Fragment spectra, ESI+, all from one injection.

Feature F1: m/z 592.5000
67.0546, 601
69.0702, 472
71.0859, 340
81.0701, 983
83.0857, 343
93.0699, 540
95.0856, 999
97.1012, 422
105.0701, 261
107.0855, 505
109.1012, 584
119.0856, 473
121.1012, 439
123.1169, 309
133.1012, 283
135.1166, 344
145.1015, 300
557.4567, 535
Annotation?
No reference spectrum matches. No confident formula. Low-mass fragments fit 145.1015 C11H13+, 135.1166 C10H15+, 123.1169 C9H15+, 119.0856 C9H11+, 109.1012 C8H13+, 107.0855 C8H11+, 105.0701 C8H9+, 97.1012 C7H13+, 95.0856 C7H11+, 93.0699 C7H9+, 83.0857 C6H11+, 81.0701 C6H9+, 71.0859 C5H11+, 69.0702 C5H9+, 67.0546 C5H7+. Eluted at 6.0 min.

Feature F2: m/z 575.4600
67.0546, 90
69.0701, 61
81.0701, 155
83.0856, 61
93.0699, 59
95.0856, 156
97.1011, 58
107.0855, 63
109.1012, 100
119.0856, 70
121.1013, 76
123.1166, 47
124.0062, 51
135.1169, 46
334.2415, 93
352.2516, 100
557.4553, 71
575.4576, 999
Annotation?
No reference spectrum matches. No confident formula. Low-mass fragments fit 135.1169 C10H15+, 123.1166 C9H15+, 119.0856 C9H11+, 109.1012 C8H13+, 107.0855 C8H11+, 97.1011 C7H13+, 95.0856 C7H11+, 93.0699 C7H9+, 83.0856 C6H11+, 81.0701 C6H9+, 69.0701 C5H9+, 67.0546 C5H7+. Eluted at 6.1 min.

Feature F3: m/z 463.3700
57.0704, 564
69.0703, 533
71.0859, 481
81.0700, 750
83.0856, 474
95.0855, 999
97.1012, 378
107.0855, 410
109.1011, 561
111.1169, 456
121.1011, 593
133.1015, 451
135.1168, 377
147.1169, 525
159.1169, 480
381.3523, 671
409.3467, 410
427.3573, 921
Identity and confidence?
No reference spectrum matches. Candidate ion formulas, none certain: C29H52O2P+ (100% of fragment height). Low-mass fragments fit 159.1169 C12H15+, 147.1169 C11H15+, 135.1168 C10H15+, 111.1169 C8H15+, 109.1011 C8H13+, 107.0855 C8H11+, 97.1012 C7H13+, 95.0855 C7H11+, 83.0856 C6H11+, 81.0700 C6H9+, 71.0859 C5H11+, 69.0703 C5H9+, 57.0704 C4H9+. Eluted at 6.1 min.

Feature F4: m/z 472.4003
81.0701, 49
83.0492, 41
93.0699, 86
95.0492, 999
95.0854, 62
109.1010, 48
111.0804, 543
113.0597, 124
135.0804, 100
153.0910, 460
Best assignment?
Tentative composition C27H54NO5+. This scan alone may not settle the call. Estimated probability 0.72. Eluted at 6.0 min.
Annotated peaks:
- 81.0701: C6H9+
- 83.0492: C5H7O+
- 93.0699: C7H9+
- 95.0492: C6H7O+
- 95.0854: C7H11+
- 109.1010: C8H13+
- 111.0804: C7H11O+
- 113.0597: C6H9O2+
- 135.0804: C9H11O+
- 153.0910: C9H13O2+

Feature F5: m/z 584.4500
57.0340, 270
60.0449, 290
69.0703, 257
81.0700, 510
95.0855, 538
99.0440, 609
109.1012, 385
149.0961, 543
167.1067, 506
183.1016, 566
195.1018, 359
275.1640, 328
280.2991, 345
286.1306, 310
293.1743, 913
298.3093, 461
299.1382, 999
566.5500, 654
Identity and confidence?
Tentative composition C33H62NO7+. Estimated probability 0.56. Eluted at 6.0 min.
Annotated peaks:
- 57.0340: C3H5O+
- 69.0703: C5H9+
- 81.0700: C6H9+
- 95.0855: C7H11+
- 99.0440: C5H7O2+
- 109.1012: C8H13+
- 149.0961: C10H13O+
- 167.1067: C10H15O2+
- 183.1016: C10H15O3+
- 195.1018: C11H15O3+
- 275.1640: C17H23O3+
- 280.2991: C19H38N+
- 293.1743: C17H25O4+
- 298.3093: C19H40NO+
- 299.1382: C14H21NO6+•

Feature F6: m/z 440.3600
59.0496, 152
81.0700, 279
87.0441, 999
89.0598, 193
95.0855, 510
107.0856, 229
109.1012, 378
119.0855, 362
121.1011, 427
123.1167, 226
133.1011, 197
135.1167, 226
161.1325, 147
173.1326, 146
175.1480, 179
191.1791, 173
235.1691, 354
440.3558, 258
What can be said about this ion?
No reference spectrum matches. No confident formula. Low-mass fragments fit 173.1326 C13H17+, 161.1325 C12H17+, 135.1167 C10H15+, 123.1167 C9H15+, 119.0855 C9H11+, 109.1012 C8H13+, 107.0856 C8H11+, 95.0855 C7H11+, 89.0598 C4H9O2+, 87.0441 C4H7O2+, 81.0700 C6H9+, 59.0496 C3H7O+. Often a marker: 89.0598 (polyethylene glycol unit); isomers are possible. Eluted at 6.0 min.

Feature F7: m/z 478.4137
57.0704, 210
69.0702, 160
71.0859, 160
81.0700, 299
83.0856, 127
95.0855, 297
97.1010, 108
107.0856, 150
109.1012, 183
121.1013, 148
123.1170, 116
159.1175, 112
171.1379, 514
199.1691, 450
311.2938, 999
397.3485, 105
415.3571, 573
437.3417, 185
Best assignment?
Ion C26H56NO6+, likely [M+NH4]+ of C26H52O6; structure open. Estimated probability 0.94. Eluted at 6.0 min.
Annotated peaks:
- 57.0704: C4H9+
- 69.0702: C5H9+
- 71.0859: C5H11+
- 81.0700: C6H9+
- 83.0856: C6H11+
- 95.0855: C7H11+
- 97.1010: C7H13+
- 107.0856: C8H11+
- 109.1012: C8H13+
- 123.1170: C9H15+
- 159.1175: C12H15+
- 171.1379: C10H19O2+
- 199.1691: C12H23O2+
Possible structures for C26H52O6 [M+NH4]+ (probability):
- 2-[2-[2-(2-octoxyethoxy)ethoxy]ethoxy]ethyl decanoate, CCCCCCCCCC(=O)OCCOCCOCCOCCOCCCCCCCC, p=0.07
- 2-[2-[2-(2-hydroxyethoxy)ethoxy]ethoxy]ethyl octadecanoate, CCCCCCCCCCCCCCCCCC(=O)OCCOCCOCCOCCO, p=0.06
- 2-[2-[2-(2-decoxyethoxy)ethoxy]ethoxy]ethyl octanoate, CCCCCCCCCCOCCOCCOCCOCCOC(=O)CCCCCCC, p=0.04
- not listed, p=0.83

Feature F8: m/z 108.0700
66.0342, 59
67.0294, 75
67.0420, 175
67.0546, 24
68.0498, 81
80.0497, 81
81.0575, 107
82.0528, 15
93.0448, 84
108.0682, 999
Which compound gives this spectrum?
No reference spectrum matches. No confident formula. Low-mass fragments fit 93.0448 C5H5N2+, 80.0497 C5H6N+, 68.0498 C4H6N+, 67.0546 C5H7+, 67.0294 C3H3N2+, 66.0342 C4H4N+. Eluted at 6.0 min.

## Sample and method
Species: Homo sapiens
Acquired on: Q Exactive
Preparation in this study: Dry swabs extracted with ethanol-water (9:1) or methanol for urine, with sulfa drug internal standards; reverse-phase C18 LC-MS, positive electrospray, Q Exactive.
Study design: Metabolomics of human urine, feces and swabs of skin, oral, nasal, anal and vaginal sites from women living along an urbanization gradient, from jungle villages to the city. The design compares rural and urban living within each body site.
Method: C18 positive ESI, Q Exactive
Extract: ethanol-water (9:1)
Clinical group: healthy
Material: anal region
Study: Amerindians UrbanizationGradient
Tags: feces, urine, skin, urban
